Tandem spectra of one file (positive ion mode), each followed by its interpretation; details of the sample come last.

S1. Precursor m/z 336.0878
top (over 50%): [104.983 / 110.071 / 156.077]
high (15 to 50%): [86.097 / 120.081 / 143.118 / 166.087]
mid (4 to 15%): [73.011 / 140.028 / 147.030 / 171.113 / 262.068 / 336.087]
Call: Small ions: 171.113 C8H15N2O2+, 166.087 C9H12NO2+, 156.077 C6H10N3O2+, 143.118 C7H15N2O+, 120.081 C8H10N+, 110.071 C5H8N3+, 86.097 C5H12N+. Formula: undetermined. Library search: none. Observed at 4.6 min.

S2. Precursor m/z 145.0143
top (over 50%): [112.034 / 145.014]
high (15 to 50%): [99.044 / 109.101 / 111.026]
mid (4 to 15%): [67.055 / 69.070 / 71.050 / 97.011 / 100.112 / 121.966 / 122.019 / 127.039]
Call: Tentative composition C6H9S2+. The call may need more than this one scan. Confidence 0.76. Observed at 4.6 min.
Chance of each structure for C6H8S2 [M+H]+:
  CC1=CSSC=C1C (in silico) (0.07)
  2,4-dimethylthiophene-3-thiol, Cc1csc(C)c1S (0.05)
  3,6-dimethyldithiine, CC1=CC=C(C)SS1 (0.05)
  3,4-dimethyldithiine, CC1=C(C)SSC=C1 (0.05)
  not listed (0.78)
Peak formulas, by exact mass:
  67.055: C5H7+ (CH2S2 lost)
  69.070: C5H9+ (CS2 lost)
  97.011: C5H5S+ (CH4S lost)
  111.026: C6H7S+ (H2S lost)
  145.014: C6H9S2+ precursor

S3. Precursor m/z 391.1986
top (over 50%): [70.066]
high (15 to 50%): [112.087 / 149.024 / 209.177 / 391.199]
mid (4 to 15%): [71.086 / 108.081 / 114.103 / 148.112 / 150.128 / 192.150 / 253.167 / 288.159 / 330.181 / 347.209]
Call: Small ions: 150.128 C10H16N+, 114.103 C5H12N3+, 112.087 C5H10N3+, 108.081 C7H10N+, 70.066 C4H8N+. Candidate ion formulas, none certain: C19H27N4O5+ 0.08. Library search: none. Observed at 5.6 min.

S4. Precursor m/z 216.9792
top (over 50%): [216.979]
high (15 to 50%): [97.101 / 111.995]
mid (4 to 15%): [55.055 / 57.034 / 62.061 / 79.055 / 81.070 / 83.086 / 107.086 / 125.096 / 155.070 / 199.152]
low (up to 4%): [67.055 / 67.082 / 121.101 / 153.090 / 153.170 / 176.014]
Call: Formula: undetermined. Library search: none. Observed at 4.6 min.

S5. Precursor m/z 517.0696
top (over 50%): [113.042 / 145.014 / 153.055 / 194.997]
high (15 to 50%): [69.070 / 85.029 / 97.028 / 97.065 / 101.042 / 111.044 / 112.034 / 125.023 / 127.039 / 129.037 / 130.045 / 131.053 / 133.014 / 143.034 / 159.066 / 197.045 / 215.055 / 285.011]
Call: Small ions: 153.055 C8H9O3+, 143.034 C6H7O4+, 127.039 C6H7O3+, 125.023 C6H5O3+, 111.044 C6H7O2+, 97.065 C6H9O+, 97.028 C5H5O2+, 85.029 C4H5O2+, 69.070 C5H9+. Formula: undetermined. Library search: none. Observed at 5.9 min.

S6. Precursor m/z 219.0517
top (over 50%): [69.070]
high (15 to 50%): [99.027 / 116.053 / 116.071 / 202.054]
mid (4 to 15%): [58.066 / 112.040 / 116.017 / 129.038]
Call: Small ions: 116.071 C5H10NO2+, 112.040 C5H6NO2+, 69.070 C5H9+. Formula: undetermined. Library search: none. Observed at 6.2 min.

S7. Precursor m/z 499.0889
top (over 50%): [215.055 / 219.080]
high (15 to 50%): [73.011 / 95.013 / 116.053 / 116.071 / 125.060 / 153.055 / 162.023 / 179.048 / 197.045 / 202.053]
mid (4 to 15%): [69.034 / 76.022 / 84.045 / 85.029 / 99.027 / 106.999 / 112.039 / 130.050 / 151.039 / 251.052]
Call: Likely metal adduct ion. Confidence 0.51. Observed at 5.3 min.

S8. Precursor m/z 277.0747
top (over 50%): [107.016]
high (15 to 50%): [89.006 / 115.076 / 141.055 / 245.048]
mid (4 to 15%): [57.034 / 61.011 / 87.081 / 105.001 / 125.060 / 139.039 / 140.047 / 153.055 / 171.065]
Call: Losses from the precursor: CH4O to 245.048. Candidate ion formulas, none certain: C11H17O6S+ 0.82. If right, neutral C11H16O6S, [M+H]+. Under C11H17O6S+: fragment formulas: 245.048 C10H13O5S+, 171.065 C8H11O4+, 153.055 C8H9O3+, 141.055 C7H9O3+, 139.039 C7H7O3+, 125.060 C7H9O2+, 115.076 C6H11O2+, 107.016 C3H7O2S+, 105.001 C3H5O2S+, 89.006 C3H5OS+, 87.081 C5H11O+, 61.011 C2H5S+, 57.034 C3H5O+. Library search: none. Observed at 5.4 min.

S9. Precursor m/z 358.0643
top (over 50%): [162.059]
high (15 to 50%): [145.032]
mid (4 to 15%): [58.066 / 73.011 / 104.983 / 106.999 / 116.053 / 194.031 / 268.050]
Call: Small ions: 58.066 C3H8N+. Formula: undetermined. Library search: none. Observed at 6.0 min.

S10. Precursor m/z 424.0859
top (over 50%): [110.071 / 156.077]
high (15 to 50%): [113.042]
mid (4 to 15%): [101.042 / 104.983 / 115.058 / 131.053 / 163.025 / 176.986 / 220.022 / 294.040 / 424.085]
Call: Small ions: 156.077 C6H10N3O2+, 110.071 C5H8N3+. Candidate ion formulas, none certain: C20H20ClN3NaO2S+ 0.21. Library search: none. Observed at 4.7 min.

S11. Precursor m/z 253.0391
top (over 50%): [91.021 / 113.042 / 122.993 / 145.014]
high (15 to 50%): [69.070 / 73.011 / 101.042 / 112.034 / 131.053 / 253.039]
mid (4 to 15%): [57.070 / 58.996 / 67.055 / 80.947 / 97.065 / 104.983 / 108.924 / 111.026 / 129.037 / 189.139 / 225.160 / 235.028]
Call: C9H17O2S3+; most likely C9H16O2S3 as [M+H]+. No structure assigned. Confidence 0.89. Observed at 4.8 min.
Peak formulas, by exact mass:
  57.070: C4H9+ (C5H8O2S3 lost)
  58.996: C2H3S+ (C7H14O2S2 lost)
  67.055: C5H7+ (C4H10O2S3 lost)
  69.070: C5H9+ (C4H8O2S3 lost)
  73.011: C3H5S+ (C6H12O2S2 lost)
  80.947: HOS2+ (C9H16OS lost)
  91.021: C3H7OS+ (C6H10OS2 lost)
  97.065: C6H9O+ (C3H8OS3 lost)
  101.042: C5H9S+ (C4H8O2S2 lost)
  104.983: C3H5S2+ (C6H12O2S lost)
  111.026: C6H7S+ (C3H10O2S2 lost)
  113.042: C6H9S+ (C3H8O2S2 lost)
  122.993: C3H7OS2+ (C6H10OS lost)
  129.037: C6H9OS+ (C3H8OS2 lost)
  131.053: C6H11OS+ (C3H6OS2 lost)
  145.014: C6H9S2+ (C3H8O2S lost)
  235.028: C9H15OS3+ (H2O lost)
  253.039: C9H17O2S3+ precursor

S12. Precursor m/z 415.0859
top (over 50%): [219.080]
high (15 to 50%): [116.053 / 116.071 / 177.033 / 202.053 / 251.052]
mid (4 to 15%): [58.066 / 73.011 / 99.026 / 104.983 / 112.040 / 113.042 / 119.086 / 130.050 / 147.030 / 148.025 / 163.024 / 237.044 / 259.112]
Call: Small ions: 130.050 C5H8NO3+, 119.086 C9H11+, 116.071 C5H10NO2+, 112.040 C5H6NO2+, 58.066 C3H8N+. Formula: undetermined. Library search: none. Observed at 5.7 min.

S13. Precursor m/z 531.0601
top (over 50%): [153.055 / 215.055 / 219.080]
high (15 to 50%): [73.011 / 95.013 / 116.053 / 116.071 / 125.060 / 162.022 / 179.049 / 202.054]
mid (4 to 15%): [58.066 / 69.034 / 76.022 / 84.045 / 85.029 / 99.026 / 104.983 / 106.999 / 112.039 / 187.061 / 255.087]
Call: Small ions: 153.055 C8H9O3+, 125.060 C7H9O2+, 116.071 C5H10NO2+, 112.039 C5H6NO2+, 95.013 C5H3O2+, 85.029 C4H5O2+, 84.045 C4H6NO+, 69.034 C4H5O+, 58.066 C3H8N+. Formula: undetermined. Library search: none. Observed at 5.4 min.

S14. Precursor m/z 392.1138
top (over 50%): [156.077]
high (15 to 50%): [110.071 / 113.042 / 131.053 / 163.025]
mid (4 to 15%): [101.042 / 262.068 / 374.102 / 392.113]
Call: Small ions: 156.077 C6H10N3O2+, 110.071 C5H8N3+. Candidate ion formulas, none certain: C15H18N7O4S+ 0.15. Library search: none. Observed at 4.5 min.

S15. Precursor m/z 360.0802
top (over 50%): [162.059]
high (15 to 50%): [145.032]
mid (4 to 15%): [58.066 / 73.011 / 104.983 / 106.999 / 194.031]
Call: Small ions: 58.066 C3H8N+. Formula: undetermined. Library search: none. Observed at 6.0 min.

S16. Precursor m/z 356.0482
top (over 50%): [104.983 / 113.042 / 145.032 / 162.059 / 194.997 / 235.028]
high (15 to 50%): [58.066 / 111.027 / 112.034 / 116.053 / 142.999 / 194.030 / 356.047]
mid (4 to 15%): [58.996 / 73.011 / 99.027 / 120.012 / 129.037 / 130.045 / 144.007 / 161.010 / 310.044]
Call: Small ions: 58.066 C3H8N+. Formula: undetermined. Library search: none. Observed at 5.5 min.

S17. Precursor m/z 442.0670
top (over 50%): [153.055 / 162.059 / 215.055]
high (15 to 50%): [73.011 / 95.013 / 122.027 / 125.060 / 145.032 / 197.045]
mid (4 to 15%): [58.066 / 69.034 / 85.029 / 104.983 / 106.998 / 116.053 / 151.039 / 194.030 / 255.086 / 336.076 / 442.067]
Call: Small ions: 153.055 C8H9O3+, 125.060 C7H9O2+, 95.013 C5H3O2+, 85.029 C4H5O2+, 69.034 C4H5O+, 58.066 C3H8N+. Formula: undetermined. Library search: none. Observed at 5.4 min.

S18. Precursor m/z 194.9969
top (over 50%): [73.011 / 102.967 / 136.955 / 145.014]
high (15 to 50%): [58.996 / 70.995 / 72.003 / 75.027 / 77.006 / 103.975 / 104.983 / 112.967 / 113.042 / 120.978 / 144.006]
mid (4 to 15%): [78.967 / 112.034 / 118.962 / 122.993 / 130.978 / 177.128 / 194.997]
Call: Tentative composition C6H11OS3+. Confidence 0.54. Observed at 6.2 min.
Peak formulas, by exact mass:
  58.996: C2H3S+ (C4H8OS2 lost)
  70.995: C3H3S+ (C3H8OS2 lost)
  73.011: C3H5S+ (C3H6OS2 lost)
  75.027: C3H7S+ (C3H4OS2 lost)
  77.006: C2H5OS+ (C4H6S2 lost)
  78.967: CH3S2+ (C5H8OS lost)
  102.967: C3H3S2+ (C3H8OS lost)
  104.983: C3H5S2+ (C3H6OS lost)
  113.042: C6H9S+ (H2OS2 lost)
  118.962: C3H3OS2+ (C3H8S lost)
  120.978: C3H5OS2+ (C3H6S lost)
  122.993: C3H7OS2+ (C3H4S lost)
  136.955: C3H5S3+ (C3H6O lost)
  145.014: C6H9S2+ (H2OS lost)
  194.997: C6H11OS3+ precursor

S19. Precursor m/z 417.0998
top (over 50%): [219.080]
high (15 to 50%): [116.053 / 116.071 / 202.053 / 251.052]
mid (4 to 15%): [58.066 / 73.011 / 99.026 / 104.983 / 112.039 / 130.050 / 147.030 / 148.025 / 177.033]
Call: Small ions: 130.050 C5H8NO3+, 116.071 C5H10NO2+, 112.039 C5H6NO2+, 58.066 C3H8N+. Candidate ion formulas, none certain: C13H25N2O9S2+ 0.09. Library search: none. Observed at 5.9 min.

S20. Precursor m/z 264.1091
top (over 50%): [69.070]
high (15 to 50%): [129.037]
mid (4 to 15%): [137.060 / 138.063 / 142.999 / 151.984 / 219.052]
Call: Candidate ion formulas, none certain: C11H22NO2S2+ 0.86; C10H18NO7+ 0.08. If right, neutral C11H21NO2S2, [M+H]+. Under C11H22NO2S2+: fragment formulas: 151.984 C3H6NO2S2+, 142.999 C6H7S2+, 137.060 C8H9O2+, 129.037 C6H9OS+, 69.070 C5H9+. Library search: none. Observed at 5.5 min.

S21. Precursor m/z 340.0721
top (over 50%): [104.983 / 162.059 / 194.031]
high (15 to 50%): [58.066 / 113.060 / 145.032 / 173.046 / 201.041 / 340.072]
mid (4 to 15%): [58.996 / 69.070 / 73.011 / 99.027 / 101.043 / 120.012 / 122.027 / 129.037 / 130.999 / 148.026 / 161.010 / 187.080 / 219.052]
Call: Small ions: 113.060 C6H9O2+, 69.070 C5H9+, 58.066 C3H8N+. Formula: undetermined. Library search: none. Observed at 6.1 min.

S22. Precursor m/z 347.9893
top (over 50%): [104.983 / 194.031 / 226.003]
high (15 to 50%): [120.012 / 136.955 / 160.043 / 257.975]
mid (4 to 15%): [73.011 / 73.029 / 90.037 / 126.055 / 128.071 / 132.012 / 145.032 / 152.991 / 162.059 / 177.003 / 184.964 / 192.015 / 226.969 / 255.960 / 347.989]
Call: Small ions: 128.071 C6H10NO2+, 126.055 C6H8NO2+, 73.029 C3H5O2+. Formula: undetermined. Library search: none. Observed at 5.6 min.

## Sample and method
Instrument: Q Exactive
Method: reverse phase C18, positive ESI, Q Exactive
Material: Onions
Extract: methanol-water 4:1
Project: Burger ingredients common human diet
MassIVE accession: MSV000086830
